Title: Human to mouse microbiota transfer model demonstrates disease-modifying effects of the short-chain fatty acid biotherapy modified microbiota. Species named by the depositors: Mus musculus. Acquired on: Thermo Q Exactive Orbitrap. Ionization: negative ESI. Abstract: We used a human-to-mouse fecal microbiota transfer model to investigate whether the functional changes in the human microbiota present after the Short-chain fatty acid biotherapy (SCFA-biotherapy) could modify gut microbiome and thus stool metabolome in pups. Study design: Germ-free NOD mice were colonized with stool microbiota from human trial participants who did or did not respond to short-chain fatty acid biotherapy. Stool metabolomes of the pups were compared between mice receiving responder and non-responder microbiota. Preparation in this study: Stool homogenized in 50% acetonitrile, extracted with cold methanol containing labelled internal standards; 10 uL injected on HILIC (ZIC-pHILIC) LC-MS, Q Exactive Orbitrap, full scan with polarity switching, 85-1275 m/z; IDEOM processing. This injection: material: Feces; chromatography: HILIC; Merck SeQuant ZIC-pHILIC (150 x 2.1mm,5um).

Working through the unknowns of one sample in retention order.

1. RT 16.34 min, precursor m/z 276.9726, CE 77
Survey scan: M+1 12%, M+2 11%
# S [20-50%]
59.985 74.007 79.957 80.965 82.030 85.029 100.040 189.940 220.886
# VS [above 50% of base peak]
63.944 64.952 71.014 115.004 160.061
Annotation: Low-mass fragments fit 71.014 C3H3O2-. Formula: undetermined. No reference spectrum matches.

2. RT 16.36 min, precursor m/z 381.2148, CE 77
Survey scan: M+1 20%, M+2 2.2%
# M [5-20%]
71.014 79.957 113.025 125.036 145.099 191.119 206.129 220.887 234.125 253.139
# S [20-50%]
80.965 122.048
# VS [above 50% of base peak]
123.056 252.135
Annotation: Low-mass fragments fit 125.036 C5H5N2O2-, 123.056 C6H7N2O-, 113.025 C5H5O3-, 71.014 C3H3O2-. Formula candidates: C18H29N4O5-, score 0.09. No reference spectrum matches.

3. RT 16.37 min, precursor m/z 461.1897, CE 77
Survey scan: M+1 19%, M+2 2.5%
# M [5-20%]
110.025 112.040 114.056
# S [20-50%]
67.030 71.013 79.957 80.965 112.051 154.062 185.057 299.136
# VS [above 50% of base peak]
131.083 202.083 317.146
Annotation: Losses from the precursor: C6H10O5 to 299.136. Low-mass fragments fit 131.083 C5H11N2O2-, 114.056 C5H8NO2-, 112.051 C4H6N3O-, 112.040 C5H6NO2-, 110.025 C5H4NO2-, 71.013 C3H3O2-, 67.030 C3H3N2-. Formula candidates: C19H25N8O6-, score 0.27; C18H29N4O10-, score 0.11. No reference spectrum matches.

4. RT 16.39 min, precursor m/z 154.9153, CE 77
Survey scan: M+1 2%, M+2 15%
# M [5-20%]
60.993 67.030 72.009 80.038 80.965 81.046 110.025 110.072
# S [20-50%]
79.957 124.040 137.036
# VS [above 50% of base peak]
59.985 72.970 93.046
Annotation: Formula: undetermined. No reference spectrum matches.

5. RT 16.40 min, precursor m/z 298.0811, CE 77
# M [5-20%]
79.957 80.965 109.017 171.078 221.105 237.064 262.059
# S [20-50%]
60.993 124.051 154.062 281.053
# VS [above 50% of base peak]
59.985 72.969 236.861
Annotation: Low-mass fragments fit 171.078 C7H11N2O3-, 154.062 C6H8N3O2-, 124.051 C5H6N3O-. Formula: undetermined. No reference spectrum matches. The spectrum may be mixed.

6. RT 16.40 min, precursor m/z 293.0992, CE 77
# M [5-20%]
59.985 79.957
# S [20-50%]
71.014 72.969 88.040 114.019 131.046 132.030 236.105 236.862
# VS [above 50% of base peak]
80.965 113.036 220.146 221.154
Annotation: C10H17N2O8-; most likely C10H18N2O8 as [M-H]-. No structure assigned. Much of the strong signal is not assigned to this ion. The spectrum may be mixed.

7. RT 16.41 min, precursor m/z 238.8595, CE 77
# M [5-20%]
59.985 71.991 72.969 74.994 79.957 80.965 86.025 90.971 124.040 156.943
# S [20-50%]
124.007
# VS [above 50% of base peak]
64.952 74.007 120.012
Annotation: Formula: undetermined. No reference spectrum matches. The spectrum may be mixed.

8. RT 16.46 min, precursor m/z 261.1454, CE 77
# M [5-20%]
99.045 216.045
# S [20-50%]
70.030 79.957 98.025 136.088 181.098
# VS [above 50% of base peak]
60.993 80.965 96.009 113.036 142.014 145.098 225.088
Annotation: Low-mass fragments fit 145.098 C6H13N2O2-, 136.088 C7H10N3-, 113.036 C4H5N2O2-, 99.045 C5H7O2-, 98.025 C4H4NO2-, 70.030 C3H4NO-. Formula: undetermined. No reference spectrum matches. The spectrum may be mixed.

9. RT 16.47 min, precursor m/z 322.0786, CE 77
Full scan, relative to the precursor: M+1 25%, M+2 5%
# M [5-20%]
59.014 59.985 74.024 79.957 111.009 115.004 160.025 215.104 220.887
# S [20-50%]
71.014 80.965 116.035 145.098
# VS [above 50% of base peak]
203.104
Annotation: Low-mass fragments fit 116.035 C4H6NO3-, 115.004 C4H3O4-, 111.009 C5H3O3-, 74.024 C2H4NO2-, 71.014 C3H3O2-, 59.014 C2H3O2-. Formula: undetermined. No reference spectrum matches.

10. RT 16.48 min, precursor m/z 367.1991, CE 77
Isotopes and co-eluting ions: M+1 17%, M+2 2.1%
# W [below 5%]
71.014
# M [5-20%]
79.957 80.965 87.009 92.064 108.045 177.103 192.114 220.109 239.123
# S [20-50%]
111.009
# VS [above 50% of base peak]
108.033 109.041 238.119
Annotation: Low-mass fragments fit 111.009 C5H3O3-, 109.041 C5H5N2O-, 108.045 C6H6NO-, 87.009 C3H3O3-. Formula: undetermined. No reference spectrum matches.

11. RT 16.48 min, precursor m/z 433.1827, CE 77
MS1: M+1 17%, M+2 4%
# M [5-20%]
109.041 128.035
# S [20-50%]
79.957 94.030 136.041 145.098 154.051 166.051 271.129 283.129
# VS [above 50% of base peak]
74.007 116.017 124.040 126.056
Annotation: Losses from the precursor: C6H10O5 to 271.129. Low-mass fragments fit 154.051 C7H8NO3-, 145.098 C6H13N2O2-, 128.035 C5H6NO3-, 126.056 C6H8NO2-, 124.040 C6H6NO2-, 109.041 C5H5N2O-, 94.030 C5H4NO-. Formula: undetermined. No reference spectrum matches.

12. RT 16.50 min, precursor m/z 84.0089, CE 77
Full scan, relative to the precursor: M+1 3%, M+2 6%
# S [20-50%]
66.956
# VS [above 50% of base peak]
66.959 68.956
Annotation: C3H2NO2-; most likely C3H3NO2 as [M-H]-. No structure assigned.

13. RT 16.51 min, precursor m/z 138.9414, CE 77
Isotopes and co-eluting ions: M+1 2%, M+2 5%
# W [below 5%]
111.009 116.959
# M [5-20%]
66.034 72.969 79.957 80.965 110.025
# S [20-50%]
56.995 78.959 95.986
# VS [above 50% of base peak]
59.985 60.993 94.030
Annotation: Formula: undetermined. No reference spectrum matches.

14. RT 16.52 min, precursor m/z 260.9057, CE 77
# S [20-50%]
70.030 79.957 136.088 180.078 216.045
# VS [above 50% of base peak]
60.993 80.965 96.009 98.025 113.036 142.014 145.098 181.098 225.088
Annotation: Formula: undetermined. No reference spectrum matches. The spectrum may be mixed.

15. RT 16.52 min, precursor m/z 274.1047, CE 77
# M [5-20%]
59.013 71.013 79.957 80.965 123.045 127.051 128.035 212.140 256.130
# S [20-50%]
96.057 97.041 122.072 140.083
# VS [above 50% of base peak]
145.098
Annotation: Formula candidates: C10H16N3O6-, score 0.55. The first would be C10H17N3O6 as [M-H]-. Assuming C10H16N3O6-: fragment formulas: 145.098 C6H13N2O2-, 140.083 C6H10N3O-, 128.035 C5H6NO3-, 127.051 C5H7N2O2-, 123.045 C7H7O2-, 122.072 C6H8N3-, 97.041 C4H5N2O-, 96.057 C4H6N3-, 71.013 C3H3O2-, 59.013 C2H3O2-. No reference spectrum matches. The spectrum may be mixed.

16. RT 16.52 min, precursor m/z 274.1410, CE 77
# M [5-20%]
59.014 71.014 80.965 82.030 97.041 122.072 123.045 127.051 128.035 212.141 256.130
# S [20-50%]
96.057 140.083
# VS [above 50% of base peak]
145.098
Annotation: C11H20N3O5-; most likely C11H21N3O5 as [M-H]-. No structure assigned. The spectrum may be mixed.
Fragment ions: 256.130 C11H18N3O4- loss of H2O; 212.141 C10H18N3O2- loss of CH2O3; 145.098 C6H13N2O2- loss of C5H7NO3; 140.083 C6H10N3O- loss of C5H10O4; 128.035 C5H6NO3- loss of C6H14N2O2; 127.051 C5H7N2O2- loss of C6H13NO3; 123.045 C7H7O2- loss of C4H13N3O3; 122.072 C6H8N3- loss of C5H12O5; 97.041 C4H5N2O- loss of C7H15NO4; 96.057 C4H6N3- loss of C7H14O5; 82.030 C4H4NO- loss of C7H16N2O4; 71.014 C3H3O2-; 59.014 C2H3O2-
Ranked candidates for C11H21N3O5 [M-H]-: NC(CCCCNC(=O)CCC(N)C(=O)O)C(=O)O: 0.19; gamma-Glutamyllysine, NCCCCC(NC(=O)CCC(N)C(=O)O)C(=O)O: 0.15; H-Glu-Lys-OH, NCCCCC(NC(=O)C(N)CCC(=O)O)C(=O)O: 0.05; other: 0.61

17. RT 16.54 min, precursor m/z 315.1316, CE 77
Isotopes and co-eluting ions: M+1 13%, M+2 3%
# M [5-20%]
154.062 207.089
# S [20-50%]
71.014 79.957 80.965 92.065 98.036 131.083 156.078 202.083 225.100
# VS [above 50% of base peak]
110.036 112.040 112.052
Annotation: Losses from the precursor: C8H13NO5 to 112.052. Low-mass fragments fit 156.078 C6H10N3O2-, 154.062 C6H8N3O2-, 131.083 C5H11N2O2-, 112.052 C4H6N3O-, 112.040 C5H6NO2-, 110.036 C4H4N3O-, 98.036 C3H4N3O-, 71.014 C3H3O2-. Formula candidates: C12H19N4O6-, score 0.12. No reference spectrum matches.

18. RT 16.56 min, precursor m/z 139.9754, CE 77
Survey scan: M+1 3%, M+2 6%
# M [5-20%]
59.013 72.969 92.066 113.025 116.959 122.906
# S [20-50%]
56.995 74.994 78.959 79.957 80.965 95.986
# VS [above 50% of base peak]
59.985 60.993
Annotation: Losses from the precursor: CO2 to 95.986. Low-mass fragments fit 59.013 C2H3O2-. Formula: undetermined. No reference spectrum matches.

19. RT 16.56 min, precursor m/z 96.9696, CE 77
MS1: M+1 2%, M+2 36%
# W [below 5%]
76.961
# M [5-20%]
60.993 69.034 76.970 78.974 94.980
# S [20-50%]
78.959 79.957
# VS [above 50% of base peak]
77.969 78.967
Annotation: Reads as inorganic or metal-containing ion.

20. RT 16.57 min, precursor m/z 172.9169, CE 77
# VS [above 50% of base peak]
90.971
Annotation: Reads as inorganic or metal-containing ion.

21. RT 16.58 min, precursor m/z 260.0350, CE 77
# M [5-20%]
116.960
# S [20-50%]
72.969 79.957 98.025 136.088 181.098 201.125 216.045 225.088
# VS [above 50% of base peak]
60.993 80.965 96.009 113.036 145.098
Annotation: Low-mass fragments fit 136.088 C7H10N3-, 113.036 C4H5N2O2-, 98.025 C4H4NO2-, 96.009 C4H2NO2-. Formula: undetermined. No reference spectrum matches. The spectrum may be mixed.

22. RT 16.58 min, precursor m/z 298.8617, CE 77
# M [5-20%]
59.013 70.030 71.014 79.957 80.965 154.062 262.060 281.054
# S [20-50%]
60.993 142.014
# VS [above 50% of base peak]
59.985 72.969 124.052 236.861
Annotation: Low-mass fragments fit 71.014 C3H3O2-, 70.030 C3H4NO-, 59.013 C2H3O2-. Formula: undetermined. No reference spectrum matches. The spectrum may be mixed.

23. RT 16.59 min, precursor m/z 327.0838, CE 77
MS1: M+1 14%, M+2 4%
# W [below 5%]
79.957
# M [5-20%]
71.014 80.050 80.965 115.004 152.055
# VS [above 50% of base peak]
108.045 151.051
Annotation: Losses from the precursor: C6H8O6 to 151.051. Formula candidates: C13H15N2O8-, score 0.51. The first would be C13H16N2O8 as [M-H]-. Assuming C13H15N2O8-: fragment formulas: 151.051 C7H7N2O2-, 115.004 C4H3O4-, 108.045 C6H6NO-, 80.050 C5H6N-, 71.014 C3H3O2-. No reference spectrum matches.

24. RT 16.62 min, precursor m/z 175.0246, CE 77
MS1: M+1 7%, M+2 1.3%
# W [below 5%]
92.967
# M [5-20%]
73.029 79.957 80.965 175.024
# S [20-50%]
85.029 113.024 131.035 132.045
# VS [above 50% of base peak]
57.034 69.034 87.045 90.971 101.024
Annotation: C6H7O6-; most likely C6H8O6 as [M-H]-. No structure assigned.
Fragment ions: 175.024 C6H7O6- (precursor); 131.035 C5H7O4- loss of CO2; 113.024 C5H5O3- loss of CH2O3; 101.024 C4H5O3- loss of C2H2O3; 87.045 C4H7O2- loss of C2O4; 85.029 C4H5O2- loss of C2H2O4; 73.029 C3H5O2- loss of C3H2O4; 69.034 C4H5O- loss of C2H2O5; 57.034 C3H5O- loss of C3H2O5

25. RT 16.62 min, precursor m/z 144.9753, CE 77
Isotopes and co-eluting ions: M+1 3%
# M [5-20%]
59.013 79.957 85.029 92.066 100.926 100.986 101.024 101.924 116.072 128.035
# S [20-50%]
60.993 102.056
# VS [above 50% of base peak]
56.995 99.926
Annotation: Formula: undetermined. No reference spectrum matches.

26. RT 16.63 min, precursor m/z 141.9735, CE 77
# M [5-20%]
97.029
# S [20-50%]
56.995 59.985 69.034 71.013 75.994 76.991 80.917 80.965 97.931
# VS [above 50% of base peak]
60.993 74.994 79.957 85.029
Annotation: Formula: undetermined. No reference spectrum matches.

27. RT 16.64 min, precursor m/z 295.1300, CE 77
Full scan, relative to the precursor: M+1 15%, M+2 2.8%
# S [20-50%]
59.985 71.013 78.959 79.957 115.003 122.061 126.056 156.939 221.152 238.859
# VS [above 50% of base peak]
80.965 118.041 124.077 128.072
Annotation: Low-mass fragments fit 128.072 C6H10NO2-, 126.056 C6H8NO2-, 124.077 C7H10NO-, 122.061 C7H8NO-, 118.041 C6H4N3-, 115.003 C4H3O4-, 71.013 C3H3O2-. Formula: undetermined. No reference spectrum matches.

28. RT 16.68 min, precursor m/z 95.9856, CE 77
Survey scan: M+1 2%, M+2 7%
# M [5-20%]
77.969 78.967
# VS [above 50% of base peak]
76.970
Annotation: Reads as inorganic or metal-containing ion.

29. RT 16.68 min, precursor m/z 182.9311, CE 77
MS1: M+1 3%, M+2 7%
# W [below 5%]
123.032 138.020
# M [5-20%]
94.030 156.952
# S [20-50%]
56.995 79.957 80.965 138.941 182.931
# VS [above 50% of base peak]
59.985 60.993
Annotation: Losses from the precursor: CO2 to 138.941. Formula: undetermined. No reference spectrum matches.
